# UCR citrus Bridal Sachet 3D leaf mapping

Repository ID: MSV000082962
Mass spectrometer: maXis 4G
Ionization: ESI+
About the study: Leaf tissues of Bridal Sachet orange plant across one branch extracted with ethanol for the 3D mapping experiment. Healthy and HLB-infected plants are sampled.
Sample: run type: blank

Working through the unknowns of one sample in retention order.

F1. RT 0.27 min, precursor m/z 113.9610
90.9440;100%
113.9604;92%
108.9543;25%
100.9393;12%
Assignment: Reads as inorganic or metal-containing ion. Confidence 0.80.

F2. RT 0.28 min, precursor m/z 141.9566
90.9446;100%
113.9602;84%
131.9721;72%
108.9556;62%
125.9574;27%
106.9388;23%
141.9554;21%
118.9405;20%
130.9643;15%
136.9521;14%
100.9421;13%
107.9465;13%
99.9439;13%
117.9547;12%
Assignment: Reads as inorganic or metal-containing ion. Confidence 0.80.

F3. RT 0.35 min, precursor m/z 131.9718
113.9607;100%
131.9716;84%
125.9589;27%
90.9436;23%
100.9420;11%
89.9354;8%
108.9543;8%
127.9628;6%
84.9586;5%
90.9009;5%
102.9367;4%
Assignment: Reads as inorganic or metal-containing ion. Confidence 0.80.

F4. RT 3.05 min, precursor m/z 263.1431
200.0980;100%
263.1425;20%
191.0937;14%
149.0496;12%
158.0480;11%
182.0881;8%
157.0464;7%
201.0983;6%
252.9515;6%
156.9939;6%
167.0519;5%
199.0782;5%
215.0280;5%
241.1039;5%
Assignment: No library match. Tentative formulas, best first: C11H23N2O3S+, score 0.08.

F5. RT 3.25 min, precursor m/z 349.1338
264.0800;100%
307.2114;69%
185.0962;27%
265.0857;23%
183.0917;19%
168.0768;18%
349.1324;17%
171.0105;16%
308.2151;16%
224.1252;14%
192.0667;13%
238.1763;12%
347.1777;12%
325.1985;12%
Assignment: [M+H]+ of C16H20N4O3S; best candidate, uncertain: Torasemide, Cc1cccc(Nc2ccncc2S(=O)(=O)NC(=O)NC(C)C)c1. Class: Pyridines and derivatives. Confidence 0.62.
Candidates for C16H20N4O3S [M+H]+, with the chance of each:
  Torasemide, Cc1cccc(Nc2ccncc2S(=O)(=O)NC(=O)NC(C)C)c1 (0.62)
  other (0.38)
Annotated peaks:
  168.0768 = C7H10N3O2+ (C9H11NOS lost)
  171.0105 = C7H7O3S+ (C9H14N4 lost)
  185.0962 = C13H13O+ (C3H8N4O2S lost)
  264.0800 = C12H14N3O2S+ (C4H7NO lost)
  349.1324 = precursor

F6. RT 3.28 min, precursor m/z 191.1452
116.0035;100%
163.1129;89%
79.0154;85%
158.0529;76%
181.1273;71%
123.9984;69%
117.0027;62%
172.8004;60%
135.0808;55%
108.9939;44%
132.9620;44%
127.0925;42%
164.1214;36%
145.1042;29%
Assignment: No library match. No formula scored well. Precursor loses C2H4 to 163.1129, C2H6O to 145.1042.

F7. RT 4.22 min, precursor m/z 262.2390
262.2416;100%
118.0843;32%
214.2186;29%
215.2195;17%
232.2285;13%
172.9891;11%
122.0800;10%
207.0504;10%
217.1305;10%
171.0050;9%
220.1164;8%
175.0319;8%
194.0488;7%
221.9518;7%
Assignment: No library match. No formula scored well. Precursor loses CH2O to 232.2285. By mass alone: 122.0800 C4H12NO3+.

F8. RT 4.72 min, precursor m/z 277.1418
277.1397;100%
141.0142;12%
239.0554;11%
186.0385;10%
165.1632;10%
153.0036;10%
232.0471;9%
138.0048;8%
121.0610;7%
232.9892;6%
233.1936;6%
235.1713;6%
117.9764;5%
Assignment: Ion formula C14H22NaO4+; adduct and structure open. This ion alone may not settle the call.

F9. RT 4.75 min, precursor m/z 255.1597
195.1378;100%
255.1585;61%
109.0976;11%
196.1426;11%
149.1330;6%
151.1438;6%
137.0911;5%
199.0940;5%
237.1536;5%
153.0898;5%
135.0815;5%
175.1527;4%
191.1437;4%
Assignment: C14H23O4+; most likely C14H22O4 as [M+H]+. No structure assigned. Confidence 0.87.
Annotated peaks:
  135.0815 = C9H11O+ (C5H12O3 lost)
  149.1330 = C11H17+ (C3H6O4 lost)
  153.0898 = C9H13O2+ (C5H10O2 lost)
  191.1437 = C13H19O+ (CH2O2 + H2O lost)
  195.1378 = C12H19O2+ (C2H4O2 lost)
  199.0940 = C10H15O4+ (C4H8 lost)
  255.1585 = precursor

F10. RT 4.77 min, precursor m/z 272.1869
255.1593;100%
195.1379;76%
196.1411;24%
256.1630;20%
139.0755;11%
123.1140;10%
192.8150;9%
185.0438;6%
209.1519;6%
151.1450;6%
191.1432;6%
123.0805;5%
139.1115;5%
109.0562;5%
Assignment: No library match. Tentative formulas, best first: C14H26NO4+, score 0.54. Under C14H26NO4+: fragment formulas: 255.1593 C14H23O4+, 209.1519 C13H21O2+, 195.1379 C12H19O2+, 191.1432 C13H19O+, 139.1115 C9H15O+, 139.0755 C8H11O2+, 123.0805 C8H11O+. Precursor loses NH3 to 255.1593.

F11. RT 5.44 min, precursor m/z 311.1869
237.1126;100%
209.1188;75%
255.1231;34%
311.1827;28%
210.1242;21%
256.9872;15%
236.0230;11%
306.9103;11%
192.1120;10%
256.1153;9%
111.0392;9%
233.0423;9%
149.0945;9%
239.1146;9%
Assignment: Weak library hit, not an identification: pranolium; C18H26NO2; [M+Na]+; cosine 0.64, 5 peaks. No formula scored well. Precursor loses C4H8 to 255.1231.

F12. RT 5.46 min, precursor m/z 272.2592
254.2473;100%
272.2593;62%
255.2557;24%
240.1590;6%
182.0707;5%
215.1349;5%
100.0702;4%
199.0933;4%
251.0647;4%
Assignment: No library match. Tentative formulas, best first: C16H34NO2+, score 0.79. The first would be C16H33NO2 as [M+H]+. Precursor loses H2O to 254.2473.

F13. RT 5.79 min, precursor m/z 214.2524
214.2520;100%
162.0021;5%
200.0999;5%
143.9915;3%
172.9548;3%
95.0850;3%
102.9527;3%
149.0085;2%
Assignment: Ion formula probably C14H32N+.

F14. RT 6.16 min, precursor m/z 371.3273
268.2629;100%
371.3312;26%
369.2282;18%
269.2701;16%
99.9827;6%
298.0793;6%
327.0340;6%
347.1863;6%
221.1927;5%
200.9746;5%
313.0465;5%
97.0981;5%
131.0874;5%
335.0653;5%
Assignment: Ion formula C21H43N2O3+; adduct and structure open. A better scan would help confirm this. Confidence 0.97.
Annotated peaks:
  268.2629 = C17H34NO+ (C4H9NO2 lost)

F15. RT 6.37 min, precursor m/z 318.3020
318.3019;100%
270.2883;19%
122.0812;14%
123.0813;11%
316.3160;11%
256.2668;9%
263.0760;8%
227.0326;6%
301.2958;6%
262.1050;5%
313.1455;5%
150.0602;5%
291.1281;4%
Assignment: Ion formula probably C18H40NO3+. A better scan would help confirm this.

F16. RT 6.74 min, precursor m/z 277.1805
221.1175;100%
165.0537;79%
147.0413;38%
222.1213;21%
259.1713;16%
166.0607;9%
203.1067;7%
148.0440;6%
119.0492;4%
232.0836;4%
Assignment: [M+H]+ of C17H24O3; best candidate, uncertain: 3,5-Di-tert-butyl-4-hydroxycinnamic acid, (E)-, CC(C)(C)c1cc(C=CC(=O)O)cc(C(C)(C)C)c1O. Class: Cinnamic acids and derivatives. A better scan would help confirm this. Confidence 0.66.
Candidates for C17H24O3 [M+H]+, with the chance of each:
  3,5-Di-tert-butyl-4-hydroxycinnamic acid, (E)-, CC(C)(C)c1cc(C=CC(=O)O)cc(C(C)(C)C)c1O (0.66)
  6,8-ditert-butyl-2-hydroxy-2,3-dihydrochromen-4-one, CC(C)(C)c1cc2c(c(C(C)(C)C)c1)OC(O)CC2=O (0.04)
  other (0.30)
Annotated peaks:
  119.0492 = C8H7O+ (C9H18O2 lost)
  165.0537 = C9H9O3+ (C8H16 lost)
  203.1067 = C13H15O2+ (C4H10O lost)
  221.1175 = C13H17O3+ (C4H8 lost)

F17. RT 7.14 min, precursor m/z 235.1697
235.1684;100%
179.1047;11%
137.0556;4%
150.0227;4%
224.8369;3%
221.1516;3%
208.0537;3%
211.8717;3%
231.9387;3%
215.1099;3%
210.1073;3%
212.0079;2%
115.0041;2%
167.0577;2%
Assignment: Ion formula probably C15H23O2+. This ion alone may not settle the call.

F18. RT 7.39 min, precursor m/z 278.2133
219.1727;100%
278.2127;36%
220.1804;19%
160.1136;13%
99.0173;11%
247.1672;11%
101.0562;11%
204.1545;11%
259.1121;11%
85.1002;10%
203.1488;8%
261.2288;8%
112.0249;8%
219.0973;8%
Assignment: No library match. Tentative formulas, best first: C17H28NO2+, score 0.16. By mass alone: 85.1002 C6H13+.

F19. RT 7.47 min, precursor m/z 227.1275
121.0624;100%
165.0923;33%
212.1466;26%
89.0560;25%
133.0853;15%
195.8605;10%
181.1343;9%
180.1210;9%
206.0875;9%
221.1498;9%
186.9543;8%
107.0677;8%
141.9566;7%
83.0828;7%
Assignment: Ion formula probably C12H19O4+. Possibly formed in the source. Some main peaks are unassigned, so the spectrum may be mixed.

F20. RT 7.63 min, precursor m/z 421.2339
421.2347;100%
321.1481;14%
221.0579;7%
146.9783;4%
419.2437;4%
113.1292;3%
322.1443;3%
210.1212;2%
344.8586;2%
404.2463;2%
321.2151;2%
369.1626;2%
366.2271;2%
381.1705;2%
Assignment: Ion formula probably C18H39NaO7P+.

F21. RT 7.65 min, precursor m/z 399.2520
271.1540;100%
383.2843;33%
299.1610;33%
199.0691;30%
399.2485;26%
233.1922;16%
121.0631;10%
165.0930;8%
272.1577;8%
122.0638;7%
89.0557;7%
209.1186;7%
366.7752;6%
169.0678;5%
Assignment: Ion formula probably C18H40O7P+. A better scan would help confirm this. Some main peaks are unassigned, so the spectrum may be mixed.

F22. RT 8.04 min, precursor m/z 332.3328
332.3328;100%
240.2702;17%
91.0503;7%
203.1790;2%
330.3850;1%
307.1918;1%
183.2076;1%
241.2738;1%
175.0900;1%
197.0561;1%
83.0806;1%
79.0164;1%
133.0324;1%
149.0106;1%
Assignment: Ion formula probably C23H42N+.

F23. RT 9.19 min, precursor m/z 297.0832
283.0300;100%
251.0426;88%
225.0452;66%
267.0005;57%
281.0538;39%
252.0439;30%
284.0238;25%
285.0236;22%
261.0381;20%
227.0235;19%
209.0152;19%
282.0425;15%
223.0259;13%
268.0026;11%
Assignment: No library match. No formula scored well. Precursor loses C2H6O to 251.0426.

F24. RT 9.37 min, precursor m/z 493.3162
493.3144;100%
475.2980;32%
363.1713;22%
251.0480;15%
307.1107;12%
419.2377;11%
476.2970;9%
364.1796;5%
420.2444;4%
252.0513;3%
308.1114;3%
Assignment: Ion formula C26H46NaO7+; adduct and structure open. This ion alone may not settle the call.

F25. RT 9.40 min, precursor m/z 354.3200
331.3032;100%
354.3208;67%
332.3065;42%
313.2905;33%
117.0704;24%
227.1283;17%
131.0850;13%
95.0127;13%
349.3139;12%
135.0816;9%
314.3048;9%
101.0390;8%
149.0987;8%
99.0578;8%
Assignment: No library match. No formula scored well. By mass alone: 117.0704 C9H9+, 101.0390 C8H5+, 95.0127 C5H3O2+.

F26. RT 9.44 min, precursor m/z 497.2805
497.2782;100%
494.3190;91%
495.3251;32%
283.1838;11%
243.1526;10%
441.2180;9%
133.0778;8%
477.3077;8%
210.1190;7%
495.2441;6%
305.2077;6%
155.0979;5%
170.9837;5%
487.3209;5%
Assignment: Ion formula C28H43NaO4P+; adduct and structure open. This ion alone may not settle the call. Some main peaks are unassigned, so the spectrum may be mixed.

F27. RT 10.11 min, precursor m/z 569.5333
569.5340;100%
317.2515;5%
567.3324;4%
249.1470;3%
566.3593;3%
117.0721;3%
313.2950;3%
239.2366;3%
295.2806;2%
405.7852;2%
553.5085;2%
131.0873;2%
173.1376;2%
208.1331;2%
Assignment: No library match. No formula scored well.

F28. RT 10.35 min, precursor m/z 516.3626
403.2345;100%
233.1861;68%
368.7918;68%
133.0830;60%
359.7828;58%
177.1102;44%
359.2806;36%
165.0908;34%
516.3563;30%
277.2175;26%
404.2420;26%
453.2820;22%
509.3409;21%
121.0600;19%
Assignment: Ion formula probably C28H51O8+. What was isolated is the M+1 isotope of that ion.

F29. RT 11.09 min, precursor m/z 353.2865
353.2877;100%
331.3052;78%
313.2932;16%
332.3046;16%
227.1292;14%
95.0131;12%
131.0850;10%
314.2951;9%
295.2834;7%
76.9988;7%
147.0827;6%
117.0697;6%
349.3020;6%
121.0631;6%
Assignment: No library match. No formula scored well. By mass alone: 131.0850 C10H11+, 117.0697 C9H9+, 95.0131 C5H3O2+.
